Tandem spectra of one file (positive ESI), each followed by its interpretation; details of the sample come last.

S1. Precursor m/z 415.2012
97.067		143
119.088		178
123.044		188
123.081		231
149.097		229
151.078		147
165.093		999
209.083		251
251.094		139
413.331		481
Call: No confident formula. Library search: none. RT 7.6 min.

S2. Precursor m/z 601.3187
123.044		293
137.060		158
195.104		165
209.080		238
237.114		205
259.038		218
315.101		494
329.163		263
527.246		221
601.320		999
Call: No confident formula. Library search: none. RT 8.0 min.

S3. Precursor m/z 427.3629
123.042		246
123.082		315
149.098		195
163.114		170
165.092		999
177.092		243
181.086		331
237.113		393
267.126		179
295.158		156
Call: No confident formula. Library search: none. RT 8.1 min.

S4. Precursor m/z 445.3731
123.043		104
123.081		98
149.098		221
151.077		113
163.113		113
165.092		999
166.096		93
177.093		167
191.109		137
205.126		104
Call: Best ion formula, uncertain: C29H49O3+. A better scan would help confirm this. RT 8.2 min.
Peaks: 123.043 C7H7O2+; 163.113 C11H15O+; 165.092 C10H13O2+

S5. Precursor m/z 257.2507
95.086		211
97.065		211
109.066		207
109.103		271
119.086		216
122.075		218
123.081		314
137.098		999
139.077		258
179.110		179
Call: Likely formula C16H32O2 ([M+H]+, ion C16H33O2+). RT 8.2 min.

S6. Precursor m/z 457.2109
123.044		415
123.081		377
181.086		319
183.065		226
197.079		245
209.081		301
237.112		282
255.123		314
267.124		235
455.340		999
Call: No confident formula. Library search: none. RT 8.3 min.

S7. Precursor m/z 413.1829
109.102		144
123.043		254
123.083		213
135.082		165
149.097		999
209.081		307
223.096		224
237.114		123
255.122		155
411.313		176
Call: By mass alone: 109.102 C8H13+. Ranked ion formulas (unconfirmed): C19H30N2O6P+, score 0.12. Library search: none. RT 8.3 min.

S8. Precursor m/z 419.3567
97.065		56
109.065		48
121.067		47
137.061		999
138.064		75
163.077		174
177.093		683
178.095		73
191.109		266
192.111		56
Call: [M+H]+ of C27H46O3; a weak lead is Cc1cc(O)cc2c1OC(C)(CCCC(C)CCCC(C)CCCC(C)CO)CC2 or something close to it. Likely class: Prenol lipids. RT 8.3 min.
Peaks: 97.065 C6H9O+; 109.065 C7H9O+; 137.061 C8H9O2+; 177.093 C11H13O2+
Ranked candidates for C27H46O3 [M+H]+: Cc1cc(O)cc2c1OC(C)(CCCC(C)CCCC(C)CCCC(C)CO)CC2 0.30; none of these 0.70

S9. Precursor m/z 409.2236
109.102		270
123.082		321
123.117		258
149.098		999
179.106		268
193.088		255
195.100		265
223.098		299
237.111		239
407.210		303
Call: By mass alone: 109.102 C8H13+. Ranked ion formulas (unconfirmed): C22H33O7+, score 0.46; C23H29N4O3+, score 0.14. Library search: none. RT 8.3 min.

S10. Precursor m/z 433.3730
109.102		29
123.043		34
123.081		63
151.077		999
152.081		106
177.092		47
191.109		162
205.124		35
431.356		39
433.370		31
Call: Best ion formula, uncertain: C28H49O3+. A better scan would help confirm this. RT 8.6 min.
Peaks: 151.077 C9H11O2+; 177.092 C11H13O2+; 433.370 precursor
Ranked candidates for C28H48O3 [M+H]+: 13'-Hydroxy-gamma-tocopherol, Cc1c(O)cc2c(c1C)OC(C)(CCCC(C)CCCC(C)CCCC(C)CO)CC2 0.20; Cc1cc(O)c(C)c2c1OC(C)(CCCC(C)CCCC(C)CCCC(C)CO)CC2 (in silico) 0.03; none of these 0.77

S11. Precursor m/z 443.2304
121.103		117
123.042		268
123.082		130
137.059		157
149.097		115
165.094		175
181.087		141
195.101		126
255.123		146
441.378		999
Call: By mass alone: 121.103 C9H13+. No confident formula. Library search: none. RT 8.8 min.

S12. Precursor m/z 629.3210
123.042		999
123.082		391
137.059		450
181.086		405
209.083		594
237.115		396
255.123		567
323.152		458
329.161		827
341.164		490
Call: No confident formula. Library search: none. RT 8.8 min.

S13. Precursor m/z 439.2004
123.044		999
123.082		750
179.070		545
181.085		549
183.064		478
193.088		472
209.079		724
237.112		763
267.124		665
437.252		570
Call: No confident formula. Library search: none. RT 8.8 min.

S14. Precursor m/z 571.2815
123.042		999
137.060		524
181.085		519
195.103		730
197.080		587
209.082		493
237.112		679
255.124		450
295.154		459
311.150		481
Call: Ranked ion formulas (unconfirmed): C32H44O7P+, score 0.11. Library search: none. RT 8.8 min.

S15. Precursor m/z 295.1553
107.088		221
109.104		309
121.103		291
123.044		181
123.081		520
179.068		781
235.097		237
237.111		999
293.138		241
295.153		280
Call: Ranked ion formulas (unconfirmed): C16H23O5+, score 0.55. The first would be C16H22O5 as [M+H]+. Under C16H23O5+: fragment formulas: 237.111 C13H17O4+, 235.097 C13H15O4+, 179.068 C10H11O3+, 123.044 C7H7O2+. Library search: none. RT 9.0 min.

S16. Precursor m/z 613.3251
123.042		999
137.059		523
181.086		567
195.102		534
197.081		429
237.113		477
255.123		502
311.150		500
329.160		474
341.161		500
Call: Ranked ion formulas (unconfirmed): C31H49O12+, score 0.17; C35H50O7P+, score 0.09. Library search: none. RT 9.1 min.

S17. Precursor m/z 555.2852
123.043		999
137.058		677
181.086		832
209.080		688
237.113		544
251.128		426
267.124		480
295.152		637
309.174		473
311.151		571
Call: No confident formula. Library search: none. RT 9.4 min.

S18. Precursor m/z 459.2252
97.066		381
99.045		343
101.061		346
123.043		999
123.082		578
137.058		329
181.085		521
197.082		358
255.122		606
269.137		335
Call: No confident formula. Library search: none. RT 9.4 min.

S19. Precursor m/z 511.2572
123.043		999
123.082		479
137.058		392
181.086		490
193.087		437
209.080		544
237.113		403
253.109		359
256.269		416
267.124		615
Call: No confident formula. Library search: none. RT 9.5 min.

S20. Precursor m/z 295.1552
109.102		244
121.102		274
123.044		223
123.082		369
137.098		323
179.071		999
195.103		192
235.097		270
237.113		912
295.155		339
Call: By mass alone: 137.098 C9H13O+, 121.102 C9H13+, 109.102 C8H13+. No confident formula. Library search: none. RT 9.5 min.

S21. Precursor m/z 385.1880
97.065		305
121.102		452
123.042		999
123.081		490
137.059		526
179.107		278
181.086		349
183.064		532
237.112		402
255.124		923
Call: By mass alone: 121.102 C9H13+. Ranked ion formulas (unconfirmed): C19H29O8+, score 0.26. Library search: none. RT 9.5 min.

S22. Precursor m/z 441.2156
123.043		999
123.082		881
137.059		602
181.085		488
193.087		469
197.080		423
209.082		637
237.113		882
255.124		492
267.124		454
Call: No confident formula. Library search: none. RT 9.7 min.

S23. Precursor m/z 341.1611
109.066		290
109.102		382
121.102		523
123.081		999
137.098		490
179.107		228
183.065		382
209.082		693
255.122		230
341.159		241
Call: Likely formula C15H26O7 ([M+Na]+, ion C15H26NaO7+). A better scan would help confirm this. RT 9.9 min.
Peaks: 109.066 C7H9O+; 109.102 C8H13+; 121.102 C9H13+; 179.107 C11H15O2+; 183.065 C9H11O4+; 341.159 precursor

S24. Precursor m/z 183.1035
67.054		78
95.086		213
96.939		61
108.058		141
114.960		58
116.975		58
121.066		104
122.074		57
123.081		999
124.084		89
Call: Best ion formula, uncertain: C10H15O3+. A better scan would help confirm this. RT 9.9 min.
Peaks: 67.054 C5H7+; 95.086 C7H11+ (C3H4O3 lost)

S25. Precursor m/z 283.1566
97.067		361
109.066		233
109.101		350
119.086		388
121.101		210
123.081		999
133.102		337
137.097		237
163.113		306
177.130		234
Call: [M+H]+ of C15H22O5, probably artemisinin, CC1CCC2C(C)C(=O)OC3OC4(C)CCC1C32OO4. RT 9.9 min.
Peaks: 109.066 C7H9O+; 109.101 C8H13+; 119.086 C9H11+; 121.101 C9H13+; 133.102 C10H13+; 137.097 C9H13O+; 163.113 C11H15O+
Ranked candidates for C15H22O5 [M+H]+: artemisinin, CC1CCC2C(C)C(=O)OC3OC4(C)CCC1C32OO4 0.71; CC1CCC2CC(=O)OC3(C)OC4(C)CCC1C23OO4 0.05; CC1CCC23OOC(C)(O2)C2OC3(C1)C(C)C(=O)C2C 0.04; CC1COC2OC3(C)CCC4C(C)C(=O)CC1C24OO3 0.03; none of these 0.17

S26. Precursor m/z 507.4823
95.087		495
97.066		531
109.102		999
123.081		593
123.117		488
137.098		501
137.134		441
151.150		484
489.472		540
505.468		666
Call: Precursor loses H2O to 489.472. By mass alone: 137.134 C10H17+, 123.117 C9H15+, 109.102 C8H13+, 95.087 C7H11+. Ranked ion formulas (unconfirmed): C32H63N2O2+, score 0.32. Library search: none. RT 10.0 min.

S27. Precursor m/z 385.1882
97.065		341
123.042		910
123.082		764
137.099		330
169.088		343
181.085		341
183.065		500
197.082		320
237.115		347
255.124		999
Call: Ranked ion formulas (unconfirmed): C20H25N4O4+, score 0.14. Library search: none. RT 10.0 min.

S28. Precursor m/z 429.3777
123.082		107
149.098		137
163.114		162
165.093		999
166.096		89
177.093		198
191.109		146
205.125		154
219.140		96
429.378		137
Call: Composition C29H49O2+; not identified further. A better scan would help confirm this. RT 10.1 min.

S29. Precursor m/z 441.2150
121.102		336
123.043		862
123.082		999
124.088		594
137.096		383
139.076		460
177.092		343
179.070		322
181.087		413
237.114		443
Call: By mass alone: 121.102 C9H13+. Ranked ion formulas (unconfirmed): C22H33O9+, score 0.11. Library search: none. RT 10.2 min.

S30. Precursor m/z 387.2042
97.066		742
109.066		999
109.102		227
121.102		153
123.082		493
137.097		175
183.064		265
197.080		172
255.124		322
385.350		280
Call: By mass alone: 137.097 C9H13O+, 121.102 C9H13+, 109.102 C8H13+. Ranked ion formulas (unconfirmed): C19H31O8+, score 0.17. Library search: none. RT 10.3 min.

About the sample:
Sample origin: Homo sapiens
Mass spectrometer: maXis
Preparation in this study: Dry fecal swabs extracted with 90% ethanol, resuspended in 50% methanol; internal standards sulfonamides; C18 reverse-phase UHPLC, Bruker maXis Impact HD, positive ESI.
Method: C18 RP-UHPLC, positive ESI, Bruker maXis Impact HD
Material: feces (swab extract)
Extract: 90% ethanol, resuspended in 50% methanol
Title: feeding study
